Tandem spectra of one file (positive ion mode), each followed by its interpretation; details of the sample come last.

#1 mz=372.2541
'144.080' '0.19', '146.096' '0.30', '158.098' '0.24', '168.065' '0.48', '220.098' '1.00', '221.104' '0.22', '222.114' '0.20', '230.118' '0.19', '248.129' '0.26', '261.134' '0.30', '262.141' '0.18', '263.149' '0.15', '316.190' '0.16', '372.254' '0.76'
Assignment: Formula candidates: C23H34NO3+ (54% of fragment height). If right, neutral C23H33NO3, [M+H]+. Under C23H34NO3+: assigned ions: 248.129 C14H18NO3+, 230.118 C14H16NO2+, 222.114 C12H16NO3+, 220.098 C12H14NO3+, 168.065 C8H10NO3+, 146.096 C10H12N+, 144.080 C10H10N+. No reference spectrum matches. Retention 386 s.

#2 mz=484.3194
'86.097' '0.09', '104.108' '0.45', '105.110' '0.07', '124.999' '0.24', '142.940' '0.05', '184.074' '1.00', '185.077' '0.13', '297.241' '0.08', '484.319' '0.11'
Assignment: Best ion formula, uncertain: C26H47NO5P+. Likely class: Glycerophospholipids. Retention 363 s.
Annotated peaks: m/z 86.097 C5H12N+ | m/z 104.108 C5H14NO+ | m/z 124.999 C2H6O4P+ | m/z 184.074 C5H15NO4P+ | m/z 484.319 C26H47NO5P+ precursor

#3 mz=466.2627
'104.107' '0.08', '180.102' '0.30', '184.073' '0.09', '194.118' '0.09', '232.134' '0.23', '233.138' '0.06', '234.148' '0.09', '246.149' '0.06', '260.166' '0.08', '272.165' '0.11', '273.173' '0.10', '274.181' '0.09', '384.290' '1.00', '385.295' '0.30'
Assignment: Formula candidates: C25H40NO5S+ (84% of fragment height). Under C25H40NO5S+: assigned ions: 384.290 C25H38NO2+, 274.181 C17H24NO2+, 272.165 C17H22NO2+, 260.166 C16H22NO2+, 246.149 C15H20NO2+, 232.134 C14H18NO2+, 194.118 C11H16NO2+, 180.102 C10H14NO2+, 104.107 C5H14NO+. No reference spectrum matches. Retention 377 s.

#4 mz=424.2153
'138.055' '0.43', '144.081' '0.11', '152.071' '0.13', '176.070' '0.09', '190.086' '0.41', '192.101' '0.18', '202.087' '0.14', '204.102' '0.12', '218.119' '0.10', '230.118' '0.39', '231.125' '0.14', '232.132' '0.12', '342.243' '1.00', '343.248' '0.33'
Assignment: Low-mass fragments fit 152.071 C8H10NO2+, 144.081 C10H10N+. No confident formula. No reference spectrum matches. Retention 349 s.

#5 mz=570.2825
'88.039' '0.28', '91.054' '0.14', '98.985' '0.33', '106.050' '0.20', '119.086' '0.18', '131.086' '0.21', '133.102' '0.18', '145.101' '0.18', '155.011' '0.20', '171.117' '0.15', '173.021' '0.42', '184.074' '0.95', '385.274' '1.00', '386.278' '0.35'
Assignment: Probably LPS 22:6, C28H44NO9P, as [M+H]+. Retention 396 s.
Annotated peaks: m/z 88.039 C3H6NO2+ | m/z 91.054 C7H7+ | m/z 98.985 H4O4P+ | m/z 106.050 C3H8NO3+ | m/z 119.086 C9H11+ | m/z 131.086 C10H11+ | m/z 133.102 C10H13+ | m/z 145.101 C11H13+ | m/z 155.011 C3H8O5P+ | m/z 171.117 C13H15+ | m/z 173.021 C3H10O6P+ | m/z 184.074 C5H15NO4P+ | m/z 385.274 C25H37O3+ (C3H8NO6P lost)

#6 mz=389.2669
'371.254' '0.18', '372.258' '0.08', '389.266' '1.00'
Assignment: Ion formula C22H38NaO4+; adduct and structure open. This scan alone may not settle the call. Retention 394 s.

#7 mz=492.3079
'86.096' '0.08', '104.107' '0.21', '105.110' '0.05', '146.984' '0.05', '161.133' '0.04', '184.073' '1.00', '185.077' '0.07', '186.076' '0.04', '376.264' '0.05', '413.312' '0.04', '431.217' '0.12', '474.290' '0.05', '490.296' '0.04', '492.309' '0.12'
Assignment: Probably LPC 16:2, C24H46NO7P, as [M+H]+. This scan alone may not settle the call. Retention 362 s.
Annotated peaks: m/z 86.096 C5H12N+ | m/z 104.107 C5H14NO+ | m/z 146.984 C4H4O4P+ | m/z 184.073 C5H15NO4P+ | m/z 492.309 C24H47NO7P+ precursor

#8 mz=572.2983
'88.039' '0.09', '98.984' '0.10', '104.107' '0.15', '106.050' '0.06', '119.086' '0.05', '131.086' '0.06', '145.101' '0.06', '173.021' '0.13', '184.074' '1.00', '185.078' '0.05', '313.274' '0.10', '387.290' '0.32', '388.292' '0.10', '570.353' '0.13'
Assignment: Tentatively the lipid LPS 22:5 (C28H46NO9P, [M+H]+). Retention 406 s.
Annotated peaks: m/z 88.039 C3H6NO2+ | m/z 98.984 H4O4P+ | m/z 104.107 C5H14NO+ | m/z 106.050 C3H8NO3+ | m/z 119.086 C9H11+ | m/z 131.086 C10H11+ | m/z 145.101 C11H13+ | m/z 173.021 C3H10O6P+ | m/z 184.074 C5H15NO4P+ | m/z 313.274 C19H37O3+ | m/z 387.290 C25H39O3+ (C3H8NO6P lost)

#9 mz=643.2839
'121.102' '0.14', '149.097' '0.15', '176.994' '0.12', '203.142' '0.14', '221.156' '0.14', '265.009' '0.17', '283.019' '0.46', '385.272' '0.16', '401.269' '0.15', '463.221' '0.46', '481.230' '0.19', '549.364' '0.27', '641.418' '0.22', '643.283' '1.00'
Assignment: Mass differences fit C6H10O5 to 481.230, C6H12O6 to 463.221. Low-mass fragments fit 149.097 C10H13O+. No confident formula. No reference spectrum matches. Retention 409 s.

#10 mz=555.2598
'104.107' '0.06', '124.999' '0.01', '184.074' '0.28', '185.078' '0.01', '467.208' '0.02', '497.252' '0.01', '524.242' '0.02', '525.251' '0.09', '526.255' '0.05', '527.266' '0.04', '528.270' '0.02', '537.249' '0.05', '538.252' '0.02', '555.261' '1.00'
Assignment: Mass differences fit H2O to 537.249, CO to 527.266. Low-mass fragments fit 104.107 C5H14NO+. No confident formula. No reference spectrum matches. Retention 386 s.

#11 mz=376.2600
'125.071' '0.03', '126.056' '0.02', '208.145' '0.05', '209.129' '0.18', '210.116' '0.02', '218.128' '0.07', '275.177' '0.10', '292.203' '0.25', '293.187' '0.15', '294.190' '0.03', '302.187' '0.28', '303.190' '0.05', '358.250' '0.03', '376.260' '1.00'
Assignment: Likely CC(C)(C)C(=O)Nc1cc(NC(=O)C(C)(C)C)cc(NC(=O)C(C)(C)C)c1 (C21H33N3O3, [M+H]+). Likely class: Benzene and substituted derivatives. Retention 361 s.
Annotated peaks: m/z 125.071 C6H9N2O+ | m/z 126.056 C6H8NO2+ | m/z 208.145 C11H18N3O+ (C10H16O2 lost) | m/z 209.129 C11H17N2O2+ (C10H17NO lost) | m/z 218.128 C12H16N3O+ (C9H18O2 lost) | m/z 275.177 C16H23N2O2+ (*c1cc(NC(=O)C(C)(C)C)cc(NC(=O)C(C)(C)C)c1) | m/z 292.203 C16H26N3O2+ (*Nc1cc(NC(=O)C(C)(C)C)cc(NC(=O)C(C)(C)C)c1) | m/z 293.187 C16H25N2O3+ (C5H9N lost) | m/z 302.187 C17H24N3O2+ (C4H10O lost) | m/z 358.250 C21H32N3O2+ (H2O lost) | m/z 376.260 C21H34N3O3+ precursor
Chance of each structure for C21H33N3O3 [M+H]+: 71% CC(C)(C)C(=O)Nc1cc(NC(=O)C(C)(C)C)cc(NC(=O)C(C)(C)C)c1 | 29% other

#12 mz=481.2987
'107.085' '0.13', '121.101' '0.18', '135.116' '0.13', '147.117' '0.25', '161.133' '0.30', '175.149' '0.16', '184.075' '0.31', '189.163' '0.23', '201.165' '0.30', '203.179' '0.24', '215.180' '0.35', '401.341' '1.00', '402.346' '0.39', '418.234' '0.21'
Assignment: Mass differences fit SO3 to 401.341. Low-mass fragments fit 161.133 C12H17+, 147.117 C11H15+, 135.116 C10H15+, 121.101 C9H13+, 107.085 C8H11+. No confident formula. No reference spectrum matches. Retention 367 s.

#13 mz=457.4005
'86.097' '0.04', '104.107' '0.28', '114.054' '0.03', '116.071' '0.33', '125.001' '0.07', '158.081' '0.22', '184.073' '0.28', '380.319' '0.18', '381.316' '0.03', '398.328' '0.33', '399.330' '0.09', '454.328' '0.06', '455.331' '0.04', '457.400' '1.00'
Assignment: Mass differences fit C3H9N to 398.328. Low-mass fragments fit 116.071 C5H10NO2+, 104.107 C5H14NO+, 86.097 C5H12N+. No confident formula. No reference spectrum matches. Retention 371 s.

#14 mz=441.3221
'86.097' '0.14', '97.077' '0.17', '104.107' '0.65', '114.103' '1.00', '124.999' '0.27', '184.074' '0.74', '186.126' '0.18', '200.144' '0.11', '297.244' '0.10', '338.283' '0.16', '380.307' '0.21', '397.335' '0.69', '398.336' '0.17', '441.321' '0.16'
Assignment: Low-mass fragments fit 114.103 C5H12N3+, 104.107 C5H14NO+, 97.077 C5H9N2+, 86.097 C5H12N+. No confident formula. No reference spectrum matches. Retention 356 s.

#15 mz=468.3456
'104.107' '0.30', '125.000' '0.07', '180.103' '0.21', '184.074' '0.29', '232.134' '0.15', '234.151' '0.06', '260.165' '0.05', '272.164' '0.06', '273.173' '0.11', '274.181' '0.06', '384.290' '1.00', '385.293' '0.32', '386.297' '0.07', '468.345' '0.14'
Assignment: Ion formula C23H51NO6P+; adduct and structure open. This scan alone may not settle the call. Retention 397 s.

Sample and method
Organism: Kyphosus
Mass spectrometer: maXis
Preparation in this study: Digesta homogenized in 50% MeOH/H2O (1:20 w/v), extracted at 4 C, dried, reconstituted with sulfadimethoxine internal standard. Kinetex polar C18 column, water/acetonitrile with 0.1% formic acid, Bruker maXis HD qToF, ESI positive, DDA.
Gut section: hindgut 3
Material: gut digesta
Method: polar C18, ESI positive, DDA, maXis HD
Extract: 50% MeOH/H2O
Project: Fishgut Samples from Kona June 2019
